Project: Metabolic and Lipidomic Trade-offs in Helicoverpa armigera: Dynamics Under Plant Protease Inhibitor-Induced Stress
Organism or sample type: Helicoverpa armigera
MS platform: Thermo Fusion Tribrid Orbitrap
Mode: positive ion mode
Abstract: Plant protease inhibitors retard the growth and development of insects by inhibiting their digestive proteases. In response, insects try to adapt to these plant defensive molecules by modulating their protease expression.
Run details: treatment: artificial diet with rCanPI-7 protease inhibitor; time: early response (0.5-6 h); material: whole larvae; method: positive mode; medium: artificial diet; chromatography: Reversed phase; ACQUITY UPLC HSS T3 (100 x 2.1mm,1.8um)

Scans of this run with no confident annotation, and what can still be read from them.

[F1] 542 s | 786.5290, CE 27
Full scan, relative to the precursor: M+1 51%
81.069:20 86.096:26 95.085:24 109.101:20 184.072:999[C5H15NO4P+] 185.076:23 263.236:26 372.881:21 597.484:538
Call: Ion formula probably C42H77NO10P+.

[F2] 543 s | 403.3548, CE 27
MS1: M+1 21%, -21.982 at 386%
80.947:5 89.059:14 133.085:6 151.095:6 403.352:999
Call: Composition C25H48NaO2+; not identified further. Another ion of the same compound would help confirm this.

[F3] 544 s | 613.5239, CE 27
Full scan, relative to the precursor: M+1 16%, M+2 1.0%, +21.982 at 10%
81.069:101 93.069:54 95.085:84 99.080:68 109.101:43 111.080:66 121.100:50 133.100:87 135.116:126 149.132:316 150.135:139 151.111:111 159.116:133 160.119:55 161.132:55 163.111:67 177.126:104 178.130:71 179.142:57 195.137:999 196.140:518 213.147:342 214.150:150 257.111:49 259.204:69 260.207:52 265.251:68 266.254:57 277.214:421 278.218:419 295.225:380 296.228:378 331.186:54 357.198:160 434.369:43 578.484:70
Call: Ion formula probably C36H70NO6+. The selected precursor is its M+1 isotope peak.

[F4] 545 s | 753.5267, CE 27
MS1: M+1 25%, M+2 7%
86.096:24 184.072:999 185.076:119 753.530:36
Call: Probably PC 34:5, C42H74NO8P, as [M+H]+. The selected precursor is its M+1 isotope peak.

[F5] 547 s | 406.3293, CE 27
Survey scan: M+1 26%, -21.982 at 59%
360.321:999[C22H43NNaO+] 406.326:640[precursor]
Call: Composition C23H45NNaO3+; not identified further. A better scan would help confirm this.
Candidates for C23H45NO3 [M+Na]+, with the chance of each: Serinolamide A, CCCCCCCCCCCCCC=CCCC(=O)N(C)C(CO)COC (0.18) | 11-(dodecanoylamino)undecanoic acid, CCCCCCCCCCCC(=O)NCCCCCCCCCCC(=O)O (0.03) | other (0.79)

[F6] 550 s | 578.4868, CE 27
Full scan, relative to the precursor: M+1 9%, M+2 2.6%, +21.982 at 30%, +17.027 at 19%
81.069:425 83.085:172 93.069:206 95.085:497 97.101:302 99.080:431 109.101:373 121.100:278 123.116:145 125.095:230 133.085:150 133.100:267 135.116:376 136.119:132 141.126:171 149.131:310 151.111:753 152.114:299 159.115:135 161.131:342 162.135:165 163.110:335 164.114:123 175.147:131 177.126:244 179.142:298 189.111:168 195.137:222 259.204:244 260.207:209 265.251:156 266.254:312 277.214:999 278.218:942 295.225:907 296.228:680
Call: Ion formula probably C36H65O5+. The selected precursor is its M+1 isotope peak.

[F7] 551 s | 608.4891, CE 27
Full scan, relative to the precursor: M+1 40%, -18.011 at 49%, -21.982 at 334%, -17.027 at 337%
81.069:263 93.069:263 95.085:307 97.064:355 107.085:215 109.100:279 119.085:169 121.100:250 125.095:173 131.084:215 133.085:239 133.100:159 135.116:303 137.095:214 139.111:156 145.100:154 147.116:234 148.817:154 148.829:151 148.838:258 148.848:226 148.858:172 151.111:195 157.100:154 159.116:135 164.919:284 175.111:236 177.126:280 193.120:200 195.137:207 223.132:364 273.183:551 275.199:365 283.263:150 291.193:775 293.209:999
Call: By mass alone: 159.116 C12H15+, 157.100 C12H13+, 151.111 C10H15O+, 147.116 C11H15+, 145.100 C11H13+, 139.111 C9H15O+, 137.095 C9H13O+, 135.116 C10H15+, 133.100 C10H13+, 133.085 C6H13O3+, 131.084 C10H11+, 121.100 C9H13+, 119.085 C9H11+, 109.100 C8H13+, 107.085 C8H11+, 97.064 C6H9O+, 95.085 C7H11+, 93.069 C7H9+, 81.069 C6H9+.

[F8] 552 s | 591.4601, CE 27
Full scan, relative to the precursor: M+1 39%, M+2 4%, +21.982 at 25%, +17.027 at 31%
81.069:6 95.085:8 137.059:12[C8H9O2+] 149.131:6 151.111:6 195.098:50[C9H16NaO3+] 235.129:36[C12H20NaO3+] 278.218:8 279.229:6 293.209:14[C18H29O3+] 294.212:11 317.207:12[C18H30NaO3+] 335.217:283[C18H32NaO4+] 573.445:33[C34H62NaO5+] 591.456:999[precursor]
Call: Ion C34H64NaO6+, likely [M+Na]+ of C34H64O6; structure open. Another ion of the same compound would help confirm this.

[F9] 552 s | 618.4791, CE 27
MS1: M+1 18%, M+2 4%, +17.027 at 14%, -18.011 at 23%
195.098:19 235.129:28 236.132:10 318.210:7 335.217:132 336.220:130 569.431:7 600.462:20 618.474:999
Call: Ion C36H66NaO6+, likely [M+Na]+ of C36H66O6; structure open. Likely class: Fatty Acyls. The selected precursor is its M+1 isotope peak.

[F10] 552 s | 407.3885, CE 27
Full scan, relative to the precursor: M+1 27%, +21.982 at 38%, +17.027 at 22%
81.069:567[C6H9+] 83.085:339[C6H11+] 85.101:187[C6H13+] 95.085:999[C7H11+] 97.101:479[C7H13+] 107.085:263[C8H11+] 109.101:892[C8H13+] 111.116:257[C8H15+] 113.096:171[C7H13O+] 119.085:168[C9H11+] 121.100:310[C9H13+] 123.116:584[C9H15+] 133.100:200[C10H13+] 135.116:379[C10H15+] 137.132:241[C10H17+] 147.116:267[C11H15+] 149.132:296[C11H17+] 151.147:148[C11H19+] 159.116:183[C12H15+] 161.132:293[C12H17+] 163.147:239[C12H19+] 173.131:149[C13H17+] 175.147:234[C13H19+] 177.163:145[C13H21+] 187.147:161[C14H19+] 189.162:203[C14H21+] 191.178:119[C14H23+] 201.162:206[C15H21+] 203.178:223[C15H23+] 215.178:160[C16H23+] 229.194:115 243.209:127 269.225:130 283.240:123 361.324:307 389.375:132[C27H49O+]
Call: Ion formula probably C27H51O2+. This spectrum alone may not be enough to confirm it.

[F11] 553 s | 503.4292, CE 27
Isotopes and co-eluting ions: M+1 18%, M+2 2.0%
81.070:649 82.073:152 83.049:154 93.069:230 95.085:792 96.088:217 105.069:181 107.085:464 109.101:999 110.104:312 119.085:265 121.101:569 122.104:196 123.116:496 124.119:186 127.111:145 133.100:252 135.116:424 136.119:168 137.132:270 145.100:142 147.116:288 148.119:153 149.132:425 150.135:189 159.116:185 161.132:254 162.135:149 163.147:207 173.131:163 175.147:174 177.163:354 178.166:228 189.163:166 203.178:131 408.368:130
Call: Ion C32H56NO3+, likely [M+NH4]+ of C32H52O3; structure open. The selected precursor is its M+1 isotope peak.

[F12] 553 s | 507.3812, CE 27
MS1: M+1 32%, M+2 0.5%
81.069:45[C6H9+] 83.010:23 95.085:27 121.101:20 447.357:999[C30H48NaO+] 507.377:528[precursor]
Call: Ion C32H52NaO3+, likely [M+Na]+ of C32H52O3; structure open.

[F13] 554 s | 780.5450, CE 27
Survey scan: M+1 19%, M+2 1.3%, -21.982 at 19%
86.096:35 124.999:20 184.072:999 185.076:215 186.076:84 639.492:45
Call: Probably PC 36:6, C44H76NO8P, as [M+H]+. The selected precursor is its M+2 isotope peak.

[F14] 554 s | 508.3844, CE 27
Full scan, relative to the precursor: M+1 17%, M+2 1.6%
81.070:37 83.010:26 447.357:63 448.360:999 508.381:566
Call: Composition C32H52NaO3+; not identified further. The selected precursor is its M+1 isotope peak.

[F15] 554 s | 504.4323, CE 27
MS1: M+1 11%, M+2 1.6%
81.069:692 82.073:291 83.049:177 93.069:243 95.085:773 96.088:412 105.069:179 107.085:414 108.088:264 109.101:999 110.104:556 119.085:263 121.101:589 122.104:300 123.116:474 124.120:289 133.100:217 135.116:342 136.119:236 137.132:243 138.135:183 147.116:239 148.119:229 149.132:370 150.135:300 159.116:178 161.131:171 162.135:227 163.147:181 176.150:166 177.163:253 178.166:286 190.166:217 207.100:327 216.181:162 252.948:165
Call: Ion formula probably C32H56NO3+. The selected precursor is its M+2 isotope peak.

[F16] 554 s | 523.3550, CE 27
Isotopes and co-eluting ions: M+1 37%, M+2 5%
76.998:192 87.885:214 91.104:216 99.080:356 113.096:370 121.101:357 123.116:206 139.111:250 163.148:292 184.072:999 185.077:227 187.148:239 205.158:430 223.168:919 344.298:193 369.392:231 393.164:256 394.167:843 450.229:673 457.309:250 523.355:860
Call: By mass alone: 163.148 C12H19+, 139.111 C9H15O+, 123.116 C9H15+, 121.101 C9H13+, 113.096 C7H13O+, 99.080 C6H11O+.
